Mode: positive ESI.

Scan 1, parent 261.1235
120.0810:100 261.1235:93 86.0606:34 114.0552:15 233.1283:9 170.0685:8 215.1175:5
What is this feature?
[M+H]+ of C14H16N2O3; probably cyclo(-L-Phe-D-6-Hyp), O=C1C(Cc2ccccc2)N=C(O)C2(O)CCCN12 or a near isomer. (p = 0.73). Elutes at 3.4 min.
Peaks:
  86.0606: C4H8NO+
  114.0552: C5H8NO2+
  120.0810: C8H10N+
  215.1175: C13H15N2O+ (CH2O2 lost)
  233.1283: C13H17N2O2+ (CO lost)
  261.1235: precursor
Possible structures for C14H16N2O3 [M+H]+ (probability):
  cyclo(Phe-4-Hyp), O=C1C(Cc2ccccc2)N=C(O)C2CC(O)CN12 30%
  cyclo(-L-Phe-D-6-Hyp), O=C1C(Cc2ccccc2)N=C(O)C2(O)CCCN12 22%
  O=C1NC(Cc2ccccc2)C(=O)N2CCC(O)C12 8%
  3S-hydroxylcyclo(S-Pro-S-Phe), O=C1NC(Cc2ccccc2)C(=O)N2C(O)CCC12 6%
  something else 34%

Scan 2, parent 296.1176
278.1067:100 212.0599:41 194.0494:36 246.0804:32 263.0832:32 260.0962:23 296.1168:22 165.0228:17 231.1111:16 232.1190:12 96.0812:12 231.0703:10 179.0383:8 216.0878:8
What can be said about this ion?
Ion formula probably C12H18N5O2S+. (p = 0.81). Elutes at 3.4 min.
Peaks:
  96.0812: C6H10N+
  165.0228: C6H5N4S+
  179.0383: C7H7N4S+
  194.0494: C7H8N5S+
  212.0599: C7H10N5OS+ (C5H8O lost)
  216.0878: C10H10N5O+ (C2H8OS lost)
  231.0703: C11H11N4S+ (CH7NO2 lost)
  231.1111: C11H13N5O+•
  232.1190: C11H14N5O+ (CH4OS lost)
  246.0804: C11H12N5S+ (CH6O2 lost)
  260.0962: C12H14N5S+ (2 H2O lost)
  263.0832: C11H13N5OS+•
  278.1067: C12H16N5OS+ (H2O lost)
  296.1168: precursor

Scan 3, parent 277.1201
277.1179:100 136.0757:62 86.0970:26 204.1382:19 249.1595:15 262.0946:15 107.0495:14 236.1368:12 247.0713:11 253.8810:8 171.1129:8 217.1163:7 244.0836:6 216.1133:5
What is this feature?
By mass alone: 107.0495 C7H7O+, 86.0970 C5H12N+. Commonly read as 86.0970 (leucine or isoleucine immonium), though other structures fit. Elutes at 3.4 min.

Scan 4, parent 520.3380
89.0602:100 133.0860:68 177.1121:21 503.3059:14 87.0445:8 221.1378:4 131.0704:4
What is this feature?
By mass alone: 89.0602 C4H9O2+, 87.0445 C4H7O2+. Commonly read as 89.0602 (polyethylene glycol unit), though other structures fit. Ranked ion formulas (unconfirmed): C28H46N3O6+ (score 0.18, explains 83%); C26H51NO7P+ (score 0.18, explains 86%). Elutes at 3.4 min.

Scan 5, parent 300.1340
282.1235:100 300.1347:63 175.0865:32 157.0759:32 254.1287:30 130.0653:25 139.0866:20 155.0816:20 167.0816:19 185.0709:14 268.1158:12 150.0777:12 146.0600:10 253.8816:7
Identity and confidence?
[M+H]+ of C16H17N3O3; a weak lead is O=C1C2CC3(O)c4ccccc4NC3N2C(=O)C2CCCN12 or something close to it. Likely class: Indoles and derivatives. (p = 0.50). Elutes at 3.5 min.
Peaks:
  130.0653: C9H8N+
  139.0866: C7H11N2O+
  146.0600: C9H8NO+
  155.0816: C7H11N2O2+
  157.0759: C10H9N2+
  167.0816: C8H11N2O2+
  175.0865: C10H11N2O+
  185.0709: C11H9N2O+
  254.1287: C15H16N3O+ (CH2O2 lost)
  282.1235: C16H16N3O2+ (H2O lost)
  300.1347: precursor
Possible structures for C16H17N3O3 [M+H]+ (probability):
  O=C1C2CC3(O)c4ccccc4NC3N2C(=O)C2CCCN12 50%
  something else 50%

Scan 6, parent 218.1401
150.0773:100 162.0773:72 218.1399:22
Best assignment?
Tentatively 9-methyl-N-(3-methylbut-2-enyl)purin-6-amine, CC(C)=CCNc1ncnc2c1ncn2C (C11H15N5, [M+H]+). (p = 0.51). Elutes at 3.5 min.
Peaks:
  150.0773: C6H8N5+ (C5H8 lost)
  162.0773: C7H8N5+ (C4H8 lost)
  218.1399: precursor
Possible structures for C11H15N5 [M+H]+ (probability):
  9-methyl-N-(3-methylbut-2-enyl)purin-6-amine, CC(C)=CCNc1ncnc2c1ncn2C 51%
  CC(C)=CCNc1ncnc2c1cnn2C 7%
  7-methyl-N-(3-methylbut-2-enyl)purin-6-amine, CC(C)=CCNc1ncnc2ncn(C)c12 7%
  something else 35%

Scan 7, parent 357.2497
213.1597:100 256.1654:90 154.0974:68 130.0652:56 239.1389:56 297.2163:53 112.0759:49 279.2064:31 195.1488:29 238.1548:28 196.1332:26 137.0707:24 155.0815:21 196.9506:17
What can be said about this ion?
Likely formula C17H32N4O4 ([M+H]+, ion C17H33N4O4+). (p = 0.74). Elutes at 3.5 min.
Peaks:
  112.0759: C6H10NO+
  130.0652: C9H8N+
  137.0707: C7H9N2O+
  154.0974: C7H12N3O+
  155.0815: C7H11N2O2+
  195.1488: C11H19N2O+
  196.1332: C11H18NO2+
  213.1597: C11H21N2O2+
  238.1548: C12H20N3O2+
  239.1389: C12H19N2O3+
  256.1654: C12H22N3O3+
  279.2064: C16H27N2O2+ (CH6N2O2 lost)
  297.2163: C16H29N2O3+ (CH4N2O lost)

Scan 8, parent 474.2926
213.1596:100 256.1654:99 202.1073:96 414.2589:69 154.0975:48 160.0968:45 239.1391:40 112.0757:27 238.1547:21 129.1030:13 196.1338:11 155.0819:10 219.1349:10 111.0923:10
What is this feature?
Ion formula probably C21H40N5O7+. (p = 0.64). Elutes at 3.5 min.
Peaks:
  111.0923: C6H11N2+
  112.0757: C6H10NO+
  129.1030: C6H13N2O+
  154.0975: C7H12N3O+
  155.0819: C7H11N2O2+
  160.0968: C7H14NO3+
  196.1338: C11H18NO2+
  202.1073: C9H16NO4+
  213.1596: C11H21N2O2+
  219.1349: C9H19N2O4+
  238.1547: C12H20N3O2+
  239.1391: C12H19N2O3+
  256.1654: C12H22N3O3+
  414.2589: C20H36N3O6+ (CH4N2O lost)

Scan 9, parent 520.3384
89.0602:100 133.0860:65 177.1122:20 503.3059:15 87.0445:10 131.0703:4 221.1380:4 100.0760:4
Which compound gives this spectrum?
By mass alone: 89.0602 C4H9O2+, 87.0445 C4H7O2+. Commonly read as 89.0602 (polyethylene glycol unit), though other structures fit. Ranked ion formulas (unconfirmed): C26H51NO7P+ (score 0.28, explains 90%); C28H46N3O6+ (score 0.21, explains 85%). Elutes at 3.5 min.

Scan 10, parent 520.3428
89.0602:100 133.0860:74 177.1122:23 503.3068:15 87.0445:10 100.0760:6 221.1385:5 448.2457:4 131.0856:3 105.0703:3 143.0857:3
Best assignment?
By mass alone: 89.0602 C4H9O2+, 87.0445 C4H7O2+. Commonly read as 89.0602 (polyethylene glycol unit), though other structures fit. Ranked ion formulas (unconfirmed): C26H51NO7P+ (score 0.10, explains 88%). Elutes at 3.6 min.

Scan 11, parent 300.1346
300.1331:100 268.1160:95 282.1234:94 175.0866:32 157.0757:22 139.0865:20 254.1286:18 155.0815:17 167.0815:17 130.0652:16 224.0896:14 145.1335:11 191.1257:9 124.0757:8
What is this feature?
Likely formula C16H17N3O3 ([M+H]+, ion C16H18N3O3+). (p = 0.75). Elutes at 3.6 min.
Peaks:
  124.0757: C7H10NO+
  130.0652: C9H8N+
  139.0865: C7H11N2O+
  155.0815: C7H11N2O2+
  157.0757: C10H9N2+
  167.0815: C8H11N2O2+
  175.0866: C10H11N2O+
  254.1286: C15H16N3O+ (CH2O2 lost)
  282.1234: C16H16N3O2+ (H2O lost)
  300.1331: precursor
Possible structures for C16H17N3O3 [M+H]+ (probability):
  O=C1C2CC3(O)c4ccccc4NC3N2C(=O)C2CCCN12 10%
  something else 90%

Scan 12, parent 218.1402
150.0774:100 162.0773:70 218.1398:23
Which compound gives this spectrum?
Tentatively 9-methyl-N-(3-methylbut-2-enyl)purin-6-amine, CC(C)=CCNc1ncnc2c1ncn2C (C11H15N5, [M+H]+). (p = 0.51). Elutes at 3.6 min.
Peaks:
  150.0774: C6H8N5+ (C5H8 lost)
  162.0773: C7H8N5+ (C4H8 lost)
  218.1398: precursor
Possible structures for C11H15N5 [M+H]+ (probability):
  9-methyl-N-(3-methylbut-2-enyl)purin-6-amine, CC(C)=CCNc1ncnc2c1ncn2C 51%
  CC(C)=CCNc1ncnc2c1cnn2C 7%
  7-methyl-N-(3-methylbut-2-enyl)purin-6-amine, CC(C)=CCNc1ncnc2ncn(C)c12 7%
  something else 35%

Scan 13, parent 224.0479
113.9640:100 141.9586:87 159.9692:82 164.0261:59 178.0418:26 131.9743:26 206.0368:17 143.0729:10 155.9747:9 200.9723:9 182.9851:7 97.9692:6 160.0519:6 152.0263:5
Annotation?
Likely iron adduct ion: FeC8H17O2Na+. (p = 0.92). Elutes at 3.7 min.

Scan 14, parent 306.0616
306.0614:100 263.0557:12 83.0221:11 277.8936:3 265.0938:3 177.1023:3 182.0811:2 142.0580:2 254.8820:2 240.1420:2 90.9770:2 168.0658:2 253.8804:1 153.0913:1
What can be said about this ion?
Neutral losses: HNCO to 263.0557. Elutes at 3.7 min.

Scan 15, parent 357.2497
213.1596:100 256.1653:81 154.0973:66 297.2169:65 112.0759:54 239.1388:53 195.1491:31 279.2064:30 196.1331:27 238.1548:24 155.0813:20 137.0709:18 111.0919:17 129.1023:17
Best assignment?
Likely formula C17H32N4O4 ([M+H]+, ion C17H33N4O4+). (p = 0.76). Elutes at 3.7 min.
Peaks:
  111.0919: C6H11N2+
  112.0759: C6H10NO+
  129.1023: C6H13N2O+
  137.0709: C7H9N2O+
  154.0973: C7H12N3O+
  155.0813: C7H11N2O2+
  195.1491: C11H19N2O+
  196.1331: C11H18NO2+
  213.1596: C11H21N2O2+
  238.1548: C12H20N3O2+
  239.1388: C12H19N2O3+
  256.1653: C12H22N3O3+
  279.2064: C16H27N2O2+ (CH6N2O2 lost)
  297.2169: C16H29N2O3+ (CH4N2O lost)

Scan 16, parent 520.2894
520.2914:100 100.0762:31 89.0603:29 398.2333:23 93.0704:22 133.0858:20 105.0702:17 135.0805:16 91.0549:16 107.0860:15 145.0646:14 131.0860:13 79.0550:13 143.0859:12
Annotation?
By mass alone: 143.0859 C11H11+, 131.0860 C10H11+, 107.0860 C8H11+, 105.0702 C8H9+, 100.0762 C5H10NO+, 93.0704 C7H9+, 91.0549 C7H7+, 89.0603 C4H9O2+, 79.0550 C6H7+. Commonly read as 91.0549 (benzyl or tropylium), 89.0603 (polyethylene glycol unit), though other structures fit. Ranked ion formulas (unconfirmed): C28H42NO8+ (score 0.28, explains 100%). Elutes at 3.7 min.

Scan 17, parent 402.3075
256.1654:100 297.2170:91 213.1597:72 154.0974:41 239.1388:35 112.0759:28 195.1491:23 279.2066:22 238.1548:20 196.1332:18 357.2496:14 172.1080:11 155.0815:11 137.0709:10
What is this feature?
Neutral losses: C2H7N to 357.2496. By mass alone: 172.1080 C7H14N3O2+, 154.0974 C7H12N3O+. Elutes at 3.7 min.

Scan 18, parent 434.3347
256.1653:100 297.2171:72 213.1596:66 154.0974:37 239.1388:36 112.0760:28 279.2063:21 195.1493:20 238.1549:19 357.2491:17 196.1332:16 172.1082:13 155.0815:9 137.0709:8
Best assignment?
By mass alone: 154.0974 C7H12N3O+. Elutes at 3.7 min.

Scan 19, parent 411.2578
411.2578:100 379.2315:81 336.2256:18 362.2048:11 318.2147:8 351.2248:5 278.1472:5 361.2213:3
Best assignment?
Neutral losses: CH4O to 379.2315, C2H5NO2 to 336.2256. Elutes at 3.8 min.

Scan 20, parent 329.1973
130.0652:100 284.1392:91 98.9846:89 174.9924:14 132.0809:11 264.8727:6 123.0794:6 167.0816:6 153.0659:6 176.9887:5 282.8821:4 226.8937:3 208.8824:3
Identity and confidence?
Neutral losses: C2H7N to 284.1392. By mass alone: 132.0809 C9H10N+, 130.0652 C9H8N+. Commonly read as 130.0652 (indole methylene), though other structures fit. Elutes at 3.8 min.

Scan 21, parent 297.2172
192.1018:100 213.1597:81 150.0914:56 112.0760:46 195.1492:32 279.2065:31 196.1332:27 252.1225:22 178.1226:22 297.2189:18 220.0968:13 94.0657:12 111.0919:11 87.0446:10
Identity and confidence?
Composition C16H29N2O3+; not identified further. A better scan would help confirm this. (p = 0.94). Elutes at 3.8 min.
Peaks:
  87.0446: C4H7O2+
  94.0657: C6H8N+
  111.0919: C6H11N2+
  112.0760: C6H10NO+
  150.0914: C9H12NO+
  178.1226: C11H16NO+
  195.1492: C11H19N2O+
  196.1332: C11H18NO2+
  213.1597: C11H21N2O2+ (C5H8O lost)
  279.2065: C16H27N2O2+ (H2O lost)
  297.2189: precursor

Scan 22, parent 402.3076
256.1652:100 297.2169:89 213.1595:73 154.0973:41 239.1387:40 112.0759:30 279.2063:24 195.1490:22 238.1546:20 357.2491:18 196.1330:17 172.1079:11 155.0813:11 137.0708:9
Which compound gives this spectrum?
Neutral losses: C2H7N to 357.2491. By mass alone: 172.1079 C7H14N3O2+, 154.0973 C7H12N3O+. Elutes at 3.9 min.

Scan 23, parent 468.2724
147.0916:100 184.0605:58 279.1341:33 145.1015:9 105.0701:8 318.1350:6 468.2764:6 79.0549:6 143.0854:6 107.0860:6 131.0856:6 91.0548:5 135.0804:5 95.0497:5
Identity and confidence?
By mass alone: 147.0916 C9H11N2+, 145.1015 C11H13+, 143.0854 C11H11+, 131.0856 C10H11+, 107.0860 C8H11+, 105.0701 C8H9+, 95.0497 C6H7O+, 91.0548 C7H7+, 79.0549 C6H7+. Elutes at 3.9 min.

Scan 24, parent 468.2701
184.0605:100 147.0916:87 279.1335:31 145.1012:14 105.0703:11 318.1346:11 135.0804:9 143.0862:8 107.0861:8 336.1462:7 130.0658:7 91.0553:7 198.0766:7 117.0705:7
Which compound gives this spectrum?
Ranked ion formulas (unconfirmed): C23H38N3O7+ (score 0.55, explains 95%). Top candidate: [M+H]+ of C23H37N3O7. Assuming C23H38N3O7+: fragments: 336.1462 C17H22NO6+, 279.1335 C14H19N2O4+, 198.0766 C9H12NO4+, 184.0605 C8H10NO4+, 147.0916 C9H11N2+, 145.1012 C11H13+, 143.0862 C11H11+, 135.0804 C9H11O+, 130.0658 C9H8N+, 117.0705 C9H9+, 107.0861 C8H11+, 105.0703 C8H9+, 91.0553 C7H7+. Elutes at 3.9 min.

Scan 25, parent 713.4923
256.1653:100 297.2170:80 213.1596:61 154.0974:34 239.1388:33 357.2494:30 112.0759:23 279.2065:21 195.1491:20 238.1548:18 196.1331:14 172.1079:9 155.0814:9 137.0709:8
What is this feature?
By mass alone: 172.1079 C7H14N3O2+, 154.0974 C7H12N3O+. Elutes at 3.9 min.

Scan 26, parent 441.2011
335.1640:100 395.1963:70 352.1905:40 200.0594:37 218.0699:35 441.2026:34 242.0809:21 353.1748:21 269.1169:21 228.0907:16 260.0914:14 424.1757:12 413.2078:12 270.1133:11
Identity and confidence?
Neutral losses: NH3 to 424.1757, CO to 413.2078, CH2O2 to 395.1963. Ranked ion formulas (unconfirmed): C24H29N2O6+ (score 0.59, explains 100%); C16H33N4O8S+ (score 0.33, explains 100%). Top candidate: [M+H]+ of C24H28N2O6. Assuming C24H29N2O6+: main product ions: 424.1757 C24H26NO6+, 413.2078 C23H29N2O5+, 395.1963 C23H27N2O4+, 353.1748 C22H25O4+, 352.1905 C22H26NO3+, 335.1640 C22H23O3+, 270.1133 C16H16NO3+, 269.1169 C17H17O3+, 260.0914 C14H14NO4+, 242.0809 C14H12NO3+. Elutes at 3.9 min.

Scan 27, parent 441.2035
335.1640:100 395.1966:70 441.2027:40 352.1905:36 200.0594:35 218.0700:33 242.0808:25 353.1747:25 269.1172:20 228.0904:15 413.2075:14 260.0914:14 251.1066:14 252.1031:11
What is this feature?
Neutral losses: CO to 413.2075, CH2O2 to 395.1966. Ranked ion formulas (unconfirmed): C24H29N2O6+ (score 0.81, explains 97%); C16H33N4O8S+ (score 0.08, explains 100%). Top candidate: [M+H]+ of C24H28N2O6. Assuming C24H29N2O6+: assigned ions: 413.2075 C23H29N2O5+, 395.1966 C23H27N2O4+, 353.1747 C22H25O4+, 352.1905 C22H26NO3+, 335.1640 C22H23O3+, 269.1172 C17H17O3+, 260.0914 C14H14NO4+, 252.1031 C16H14NO2+, 251.1066 C17H15O2+, 242.0808 C14H12NO3+. Elutes at 3.9 min.

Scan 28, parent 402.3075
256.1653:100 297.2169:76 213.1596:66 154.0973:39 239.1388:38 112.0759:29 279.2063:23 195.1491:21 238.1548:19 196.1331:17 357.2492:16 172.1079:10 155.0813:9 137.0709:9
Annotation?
Neutral losses: C2H7N to 357.2492. By mass alone: 172.1079 C7H14N3O2+, 154.0973 C7H12N3O+. Elutes at 4.0 min.

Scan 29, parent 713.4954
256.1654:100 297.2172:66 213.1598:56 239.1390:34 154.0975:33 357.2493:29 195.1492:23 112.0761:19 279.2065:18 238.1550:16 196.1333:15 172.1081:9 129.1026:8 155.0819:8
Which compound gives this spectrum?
By mass alone: 154.0975 C7H12N3O+, 112.0761 C6H10NO+. Elutes at 4.0 min.

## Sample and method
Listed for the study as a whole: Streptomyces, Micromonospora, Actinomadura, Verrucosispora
Acquired on: Q Exactive
Run details: medium: medium A1; material: bacterial culture crude extract; time: 7 days; method: Q Exactive, C18, positive mode; extract: ethyl acetate; strain: PTE-034
Study: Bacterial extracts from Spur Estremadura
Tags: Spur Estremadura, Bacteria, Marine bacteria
